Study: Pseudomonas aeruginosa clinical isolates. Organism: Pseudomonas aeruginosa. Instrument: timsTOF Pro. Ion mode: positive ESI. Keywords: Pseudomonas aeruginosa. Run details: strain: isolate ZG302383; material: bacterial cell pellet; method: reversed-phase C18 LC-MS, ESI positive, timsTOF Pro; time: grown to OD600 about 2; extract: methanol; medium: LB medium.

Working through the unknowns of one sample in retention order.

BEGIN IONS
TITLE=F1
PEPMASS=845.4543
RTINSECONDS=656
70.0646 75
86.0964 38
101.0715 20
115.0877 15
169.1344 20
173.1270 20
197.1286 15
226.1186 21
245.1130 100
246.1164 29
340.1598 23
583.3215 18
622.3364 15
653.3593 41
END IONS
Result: Small ions: 169.1344 C9H17N2O+, 101.0715 C4H9N2O+, 86.0964 C5H12N+, 70.0646 C4H8N+. No confident formula. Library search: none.

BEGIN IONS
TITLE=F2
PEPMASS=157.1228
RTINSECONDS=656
53.0386 4
55.0533 48 C4H7+
57.0692 17 C4H9+
59.0485 43 C3H7O+
60.9852 4
69.0331 6 C4H5O+
69.0693 42 C5H9+
93.0692 5 C7H9+
97.0638 10
97.1012 100 C7H13+
98.1045 10
99.0809 4
116.9767 5
121.1022 4
END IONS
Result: Likely formula C9H16O2 ([M+H]+, ion C9H17O2+). Class: Lactones.

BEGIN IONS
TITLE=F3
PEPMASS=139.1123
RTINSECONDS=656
57.0703 16 C4H9+
69.0329 100 C4H5O+
69.0714 16
71.0505 19
77.0379 37 C6H5+
83.0477 25
93.0699 27 C7H9+
95.0171 16
95.0851 18 C7H11+
97.0668 22
97.1011 18 C7H13+
120.0458 34
121.1009 19 C9H13+
139.1123 18 precursor
END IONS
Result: The ion is C9H15O+. A better scan would help confirm this.
Structure candidates for C9H14O [M+H]+, most likely first: Isophorone, CC1=CC(=O)CC(C)(C)C1: 31%; 3-ethenyl-2,2-dimethylcyclopentan-1-one, C=CC1CCC(=O)C1(C)C: 4%; 3,4,4-trimethylcyclohex-2-en-1-one, CC1=CC(=O)CCC1(C)C: 3%; none of these: 62%
